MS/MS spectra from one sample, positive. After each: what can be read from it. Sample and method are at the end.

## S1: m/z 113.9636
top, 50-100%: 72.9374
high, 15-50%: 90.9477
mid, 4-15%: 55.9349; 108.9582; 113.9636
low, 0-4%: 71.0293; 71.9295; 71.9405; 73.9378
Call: Probably not a sample metabolite as such: iron adduct ion, FeC2H4NO+. Estimated probability 0.97. Elutes at 2.8 min.

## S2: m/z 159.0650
top, 50-100%: 57.0340 [C3H5O+]; 159.0653 [precursor]
mid, 4-15%: 55.9348; 61.0288 [C2H5O2+ loss of C5H6O2]; 90.9478; 99.0441 [C5H7O2+ loss of C2H4O2]; 117.0545 [C5H9O3+ loss of C2H2O]; 128.9505; 131.0857; 146.9612
Call: Tentative composition C7H11O4+. May be an in-source fragment. Estimated probability 0.82. Elutes at 2.9 min.

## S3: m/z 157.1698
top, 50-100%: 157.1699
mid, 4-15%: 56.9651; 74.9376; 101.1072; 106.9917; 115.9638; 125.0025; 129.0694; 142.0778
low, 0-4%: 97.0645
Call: Neutral losses: C4H8 to 101.1072. Small ions: 101.1072 C5H13N2+. No confident formula. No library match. Elutes at 2.9 min.

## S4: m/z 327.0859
top, 50-100%: 263.0701 [C17H11O3+ loss of CH2O2 + H2O]; 281.0803 [C17H13O4+ loss of CH2O2]
high, 15-50%: 309.0747 [C18H13O5+ loss of H2O]; 327.0880 [precursor]
mid, 4-15%: 84.9146; 195.0112; 265.0844; 281.0518; 291.0655 [C18H11O4+ loss of 2 H2O]; 308.2220
Call: C18H15O6+; most likely C18H14O6 as [M+H]+. No structure assigned. Estimated probability 0.72. Elutes at 2.6 min.

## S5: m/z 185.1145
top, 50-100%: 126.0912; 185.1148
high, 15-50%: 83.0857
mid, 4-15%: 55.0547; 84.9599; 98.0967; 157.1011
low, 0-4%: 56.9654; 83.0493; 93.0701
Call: Tentative composition C8H18NaO3+. Another ion of the same compound would help confirm this. Elutes at 2.9 min.

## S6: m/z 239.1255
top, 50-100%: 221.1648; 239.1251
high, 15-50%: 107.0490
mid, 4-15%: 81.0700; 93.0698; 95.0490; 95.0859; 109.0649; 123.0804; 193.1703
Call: Tentative composition C11H20NaO4+. A better scan would help confirm this. Elutes at 3.0 min.

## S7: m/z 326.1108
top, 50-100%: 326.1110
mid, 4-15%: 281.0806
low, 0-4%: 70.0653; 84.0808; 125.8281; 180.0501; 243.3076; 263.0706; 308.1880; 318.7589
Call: Tentative composition C15H17N3NaO4+. Another ion of the same compound would help confirm this. Elutes at 2.7 min.

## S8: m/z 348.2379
top, 50-100%: 330.2274 [C17H32NO5+ loss of H2O]; 348.2382 [precursor]
high, 15-50%: 317.1131
mid, 4-15%: 81.0700 [C6H9+]; 100.0756 [C5H10NO+]; 101.0597 [C5H9O2+]; 118.0862 [C5H12NO2+]; 174.1119 [C8H16NO3+]; 195.1379; 312.2169 [C17H30NO4+ loss of 2 H2O]
Call: C17H34NO6+; most likely C17H33NO6 as [M+H]+. No structure assigned. Likely class: Fatty Acyls. Estimated probability 0.84. Elutes at 2.6 min.

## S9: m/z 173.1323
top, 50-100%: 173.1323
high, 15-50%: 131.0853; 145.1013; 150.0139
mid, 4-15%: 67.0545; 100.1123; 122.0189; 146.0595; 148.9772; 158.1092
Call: Neutral losses: C2H4 to 145.1013, C3H6 to 131.0853. Small ions: 145.1013 C11H13+, 131.0853 C10H11+, 67.0545 C5H7+. No confident formula. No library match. Elutes at 2.6 min.

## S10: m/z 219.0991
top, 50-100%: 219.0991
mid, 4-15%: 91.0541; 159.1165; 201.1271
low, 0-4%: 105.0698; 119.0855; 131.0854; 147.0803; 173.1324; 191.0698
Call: Tentative composition C11H16NaO3+. Elutes at 2.9 min.

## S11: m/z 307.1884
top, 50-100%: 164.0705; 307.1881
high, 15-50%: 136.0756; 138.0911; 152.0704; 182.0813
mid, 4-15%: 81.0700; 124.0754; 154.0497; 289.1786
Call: Small ions: 81.0700 C6H9+. No confident formula. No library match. Elutes at 3.0 min.

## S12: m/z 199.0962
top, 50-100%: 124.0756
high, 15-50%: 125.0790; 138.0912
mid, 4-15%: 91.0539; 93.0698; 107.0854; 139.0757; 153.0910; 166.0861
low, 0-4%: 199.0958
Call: C10H15O4+; most likely C10H14O4 as [M+H]+. No structure assigned. Much of the strong signal is not assigned to this ion. Elutes at 3.0 min.

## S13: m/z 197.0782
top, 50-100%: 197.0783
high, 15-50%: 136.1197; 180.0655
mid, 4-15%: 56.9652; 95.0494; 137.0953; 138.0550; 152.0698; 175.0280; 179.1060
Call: Tentative composition C8H14NaO4+. Another ion of the same compound would help confirm this. Elutes at 2.6 min.

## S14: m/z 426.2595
top, 50-100%: 426.2589 [precursor]
high, 15-50%: 110.0712 [C5H8N3+]; 156.0770 [C6H10N3O2+]; 380.2526
mid, 4-15%: 83.0601 [C4H7N2+]; 95.0601 [C5H7N2+]; 112.0869 [C5H10N3+]
low, 0-4%: 84.0807 [C5H10N+]; 301.8997; 409.2284
Call: C21H36N3O6+; most likely C21H35N3O6 as [M+H]+. No structure assigned. Likely class: Carboxylic acids and derivatives. Estimated probability 0.88. Elutes at 3.0 min.

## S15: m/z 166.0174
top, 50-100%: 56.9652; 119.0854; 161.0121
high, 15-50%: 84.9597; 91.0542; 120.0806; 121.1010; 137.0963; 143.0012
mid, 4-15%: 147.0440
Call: Probably not a sample metabolite as such: calcium adduct ion, CaC6H8NO2+. Estimated probability 0.61. Elutes at 2.7 min.

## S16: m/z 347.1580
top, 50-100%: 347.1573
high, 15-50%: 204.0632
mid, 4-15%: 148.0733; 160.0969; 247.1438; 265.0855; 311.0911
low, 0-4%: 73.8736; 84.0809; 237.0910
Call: Small ions: 160.0969 C7H14NO3+, 84.0809 C5H10N+. No confident formula. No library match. Elutes at 2.8 min.

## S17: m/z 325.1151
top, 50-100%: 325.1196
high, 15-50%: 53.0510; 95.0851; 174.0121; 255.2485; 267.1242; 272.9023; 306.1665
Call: Ion formula C16H18N2NaO4+; adduct and structure open. Another ion of the same compound would help confirm this. Elutes at 2.7 min.

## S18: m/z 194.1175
top, 50-100%: 135.0439 [C8H7O2+ loss of C3H9N]; 194.1170 [precursor]
high, 15-50%: 58.0655 [C3H8N+]
mid, 4-15%: 105.0696 [C8H9+ loss of C3H7NO2]; 133.1010 [C10H13+ loss of CH3NO2]; 147.1165; 175.1111; 176.0702
low, 0-4%: 119.0851 [C9H11+ loss of C2H5NO2]; 134.1042
Call: C11H16NO2+; most likely C11H16NO2 as [M]+. No structure assigned. Estimated probability 0.73. Elutes at 2.6 min.
Chance of each structure for C11H16NO2 [M]+: (4-carboxyphenyl)methyl-trimethylazanium, C[N+](C)(C)Cc1ccc(C(=O)O)cc1 (45%) | none of these (55%)

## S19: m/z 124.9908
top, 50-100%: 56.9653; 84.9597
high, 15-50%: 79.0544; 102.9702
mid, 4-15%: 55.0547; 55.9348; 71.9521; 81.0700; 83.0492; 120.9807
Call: Reads as inorganic or metal-containing ion. Estimated probability 0.80. Elutes at 2.7 min.

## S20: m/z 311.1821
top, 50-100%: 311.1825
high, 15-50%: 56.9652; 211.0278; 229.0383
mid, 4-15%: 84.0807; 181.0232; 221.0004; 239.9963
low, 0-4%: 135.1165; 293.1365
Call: Small ions: 135.1165 C10H15+, 84.0807 C5H10N+. Often a marker: 84.0807 (lysine or pipecolate immonium); isomers are possible. No confident formula. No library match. Elutes at 2.9 min.

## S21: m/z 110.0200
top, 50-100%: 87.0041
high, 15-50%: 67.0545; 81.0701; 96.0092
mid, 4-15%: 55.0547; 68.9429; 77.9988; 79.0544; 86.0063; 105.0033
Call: Probably not a sample metabolite as such: magnesium adduct ion, MgC2H4N3O+. A better scan would help confirm this. Estimated probability 0.90. Elutes at 2.8 min.

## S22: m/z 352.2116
top, 50-100%: 352.2123 [precursor]
high, 15-50%: 84.0809 [C5H10N+]; 234.1491 [C14H20NO2+]; 289.1907
mid, 4-15%: 55.0546 [C4H7+]; 101.0596 [C5H9O2+]; 144.1018 [C7H14NO2+]; 216.1381 [C14H18NO+]; 252.1585 [C14H22NO3+]; 307.2008
Call: Tentative composition C19H30NO5+. A better scan would help confirm this. Estimated probability 0.69. Elutes at 2.8 min.

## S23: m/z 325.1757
top, 50-100%: 164.0705 [C9H10NO2+]; 182.0810 [C9H12NO3+]
mid, 4-15%: 83.0855 [C6H11+]; 126.0912 [C7H12NO+]; 136.0759 [C8H10NO+]; 165.0739
low, 0-4%: 55.0548; 81.0699; 84.0808; 95.0489
Call: C16H25N2O5+; most likely C16H24N2O5 as [M+H]+. No structure assigned. A better scan would help confirm this. Estimated probability 0.71. Elutes at 2.8 min.

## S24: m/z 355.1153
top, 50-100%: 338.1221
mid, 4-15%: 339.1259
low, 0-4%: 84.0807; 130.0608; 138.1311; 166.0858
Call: Tentative composition C18H20NaO6+. Another ion of the same compound would help confirm this. Much of the strong signal is not assigned to this ion. Elutes at 2.8 min.

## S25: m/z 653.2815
top, 50-100%: 140.0704 [C7H10NO2+]; 142.0860 [C7H12NO2+]; 148.0754 [C9H10NO+]; 164.0704 [C9H10NO2+]; 182.0812 [C9H12NO3+]; 287.1384 [C16H19N2O3+]
high, 15-50%: 124.0756 [C7H10NO+]
mid, 4-15%: 122.0599 [C7H8NO+]; 154.0864 [C8H12NO2+]; 321.1430
Call: Tentative composition C33H41N4O10+. Estimated probability 0.52. Elutes at 2.7 min.

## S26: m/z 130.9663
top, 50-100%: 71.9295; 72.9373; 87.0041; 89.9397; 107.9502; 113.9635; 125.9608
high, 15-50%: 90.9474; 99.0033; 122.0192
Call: Probably not a sample metabolite as such: iron adduct ion, FeC2H5NO2+. Estimated probability 0.97. Elutes at 2.8 min.

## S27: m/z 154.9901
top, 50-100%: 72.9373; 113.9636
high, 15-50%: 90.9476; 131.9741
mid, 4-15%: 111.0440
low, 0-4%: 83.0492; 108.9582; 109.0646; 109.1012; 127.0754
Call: Reads as inorganic or metal-containing ion. Estimated probability 0.80. Elutes at 2.7 min.

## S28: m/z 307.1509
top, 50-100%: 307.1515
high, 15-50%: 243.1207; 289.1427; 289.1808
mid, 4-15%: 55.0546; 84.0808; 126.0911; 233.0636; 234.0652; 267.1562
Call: Small ions: 126.0911 C7H12NO+, 84.0808 C5H10N+, 55.0546 C4H7+. Often a marker: 84.0808 (lysine or pipecolate immonium); isomers are possible. No confident formula. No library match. Elutes at 2.9 min.

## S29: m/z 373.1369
top, 50-100%: 297.1207 [C15H18N2NaO3+ loss of C2H4O3]; 341.1106 [C16H18N2NaO5+ loss of CH4O]
high, 15-50%: 373.1372 [precursor]
mid, 4-15%: 86.0965 [C5H12N+]; 132.1018 [C6H14NO2+]; 215.1383 [C10H19N2O3+]; 298.1225; 311.1004 [C15H16N2NaO4+ loss of C2H6O2]; 323.1006; 342.1140
Call: C17H22N2NaO6+; most likely C17H22N2O6 as [M+Na]+. No structure assigned. Another ion of the same compound would help confirm this. Estimated probability 0.73. Elutes at 2.7 min.

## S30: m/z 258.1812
top, 50-100%: 226.1549 [C11H20N3O2+ loss of CH4O]; 258.1815 [precursor]
high, 15-50%: 72.0810 [C4H10N+]; 87.0441 [C4H7O2+]
mid, 4-15%: 84.0809 [C5H10N+]; 140.0691; 183.1123 [C9H15N2O2+ loss of C3H9NO]; 227.1591
low, 0-4%: 71.0495; 144.1022
Call: Tentative composition C12H24N3O3+. A better scan would help confirm this. Estimated probability 0.69. Elutes at 2.6 min.

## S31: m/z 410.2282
top, 50-100%: 110.0712 [C5H8N3+]; 156.0767 [C6H10N3O2+]; 410.2275 [precursor]
mid, 4-15%: 65.9779; 84.0810 [C5H10N+]; 124.9267; 144.0909; 190.0430; 238.9810; 280.0793
Call: Tentative composition C20H32N3O6+. Estimated probability 0.60. Elutes at 2.9 min.

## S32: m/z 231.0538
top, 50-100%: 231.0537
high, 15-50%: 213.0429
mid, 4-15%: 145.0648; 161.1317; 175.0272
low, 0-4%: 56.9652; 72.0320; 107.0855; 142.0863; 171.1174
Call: Reads as metal adduct ion. A better scan would help confirm this. Estimated probability 0.93. Elutes at 2.7 min.

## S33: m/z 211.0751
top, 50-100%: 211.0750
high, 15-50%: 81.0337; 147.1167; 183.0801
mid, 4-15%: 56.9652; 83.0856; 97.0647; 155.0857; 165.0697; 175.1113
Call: Neutral losses: CO to 183.0801, CH2O2 to 165.0697. Small ions: 155.0857 C12H11+, 83.0856 C6H11+, 81.0337 C5H5O+. No confident formula. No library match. Elutes at 3.0 min.

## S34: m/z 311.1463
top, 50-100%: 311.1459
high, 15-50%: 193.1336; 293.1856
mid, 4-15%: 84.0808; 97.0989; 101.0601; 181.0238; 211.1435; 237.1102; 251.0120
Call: Small ions: 101.0601 C5H9O2+, 84.0808 C5H10N+. Often a marker: 84.0808 (lysine or pipecolate immonium); isomers are possible. No confident formula. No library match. Elutes at 2.9 min.

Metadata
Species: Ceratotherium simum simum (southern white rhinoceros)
MS platform: Q Exactive
Sample metadata: sex: female; material: feces; health: healthy; method: C18 reverse phase, positive ESI, Q Exactive; extract: methanol-water (1:1)
Study: SD Zoo - Rhino fecal samples 2019
